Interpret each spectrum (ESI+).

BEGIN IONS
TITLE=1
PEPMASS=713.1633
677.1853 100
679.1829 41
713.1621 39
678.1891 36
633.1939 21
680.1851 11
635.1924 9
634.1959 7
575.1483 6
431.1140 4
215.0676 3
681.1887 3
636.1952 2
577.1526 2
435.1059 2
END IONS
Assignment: Losses from the precursor: HCl to 677.1853, HPO3 to 633.1939. No formula scored well. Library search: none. Retention time: 86 s.

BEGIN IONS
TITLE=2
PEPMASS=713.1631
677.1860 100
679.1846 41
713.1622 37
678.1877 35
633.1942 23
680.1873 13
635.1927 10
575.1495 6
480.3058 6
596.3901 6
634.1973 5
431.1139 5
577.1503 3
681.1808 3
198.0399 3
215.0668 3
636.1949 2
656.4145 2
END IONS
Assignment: Losses from the precursor: HCl to 677.1860, HPO3 to 633.1942. No formula scored well. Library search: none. Retention time: 88 s.

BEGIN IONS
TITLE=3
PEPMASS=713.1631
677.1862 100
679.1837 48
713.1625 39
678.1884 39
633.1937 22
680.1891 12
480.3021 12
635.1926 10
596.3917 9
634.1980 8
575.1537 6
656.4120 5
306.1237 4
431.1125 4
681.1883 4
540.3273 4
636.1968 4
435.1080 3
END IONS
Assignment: Losses from the precursor: HCl to 677.1862, HPO3 to 633.1937. No formula scored well. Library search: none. Retention time: 90 s.

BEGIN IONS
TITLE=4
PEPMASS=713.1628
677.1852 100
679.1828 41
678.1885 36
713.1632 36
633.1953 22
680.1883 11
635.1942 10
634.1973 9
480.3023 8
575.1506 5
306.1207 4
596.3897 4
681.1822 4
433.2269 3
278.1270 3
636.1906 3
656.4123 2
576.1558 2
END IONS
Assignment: Losses from the precursor: HCl to 677.1852, HPO3 to 633.1953. No formula scored well. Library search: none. Retention time: 92 s.

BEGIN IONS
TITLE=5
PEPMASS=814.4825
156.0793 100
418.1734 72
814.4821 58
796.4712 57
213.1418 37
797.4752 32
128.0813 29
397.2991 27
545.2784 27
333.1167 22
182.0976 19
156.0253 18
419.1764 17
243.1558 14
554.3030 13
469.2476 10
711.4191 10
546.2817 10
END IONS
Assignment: Losses from the precursor: H2O to 796.4712. Small ions: 128.0813 C5H10N3O+. No formula scored well. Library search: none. Retention time: 98 s.

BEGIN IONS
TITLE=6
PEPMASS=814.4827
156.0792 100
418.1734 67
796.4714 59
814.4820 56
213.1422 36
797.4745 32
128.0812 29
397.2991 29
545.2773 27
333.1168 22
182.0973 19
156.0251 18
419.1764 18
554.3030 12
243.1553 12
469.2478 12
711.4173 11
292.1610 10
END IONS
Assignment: Losses from the precursor: H2O to 796.4714. Small ions: 128.0812 C5H10N3O+. No formula scored well. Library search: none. Retention time: 101 s.

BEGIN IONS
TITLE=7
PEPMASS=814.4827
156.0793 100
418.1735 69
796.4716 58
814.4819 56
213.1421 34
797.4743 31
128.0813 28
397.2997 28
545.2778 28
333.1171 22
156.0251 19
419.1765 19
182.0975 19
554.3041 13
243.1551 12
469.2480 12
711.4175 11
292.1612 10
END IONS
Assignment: Losses from the precursor: H2O to 796.4716. Small ions: 128.0813 C5H10N3O+. No formula scored well. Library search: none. Retention time: 103 s.

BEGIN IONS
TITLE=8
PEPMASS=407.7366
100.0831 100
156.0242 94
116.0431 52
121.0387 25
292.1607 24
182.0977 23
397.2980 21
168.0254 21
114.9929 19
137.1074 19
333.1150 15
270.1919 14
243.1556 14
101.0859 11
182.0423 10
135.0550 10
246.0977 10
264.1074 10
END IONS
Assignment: Small ions: 137.1074 C8H13N2+. No formula scored well. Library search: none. Retention time: 108 s.

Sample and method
Species: Moorena bouillonii
Mass spectrometer: impact HD
Shrimp association: shrimp
Setting: Guam
Latitude and longitude as deposited: 13.45 N, 144.66 E
Material: cyanobacterial biomass
Extract: dichloromethane-methanol (2:1)
Study: Moorena bouillonii extracts
Repository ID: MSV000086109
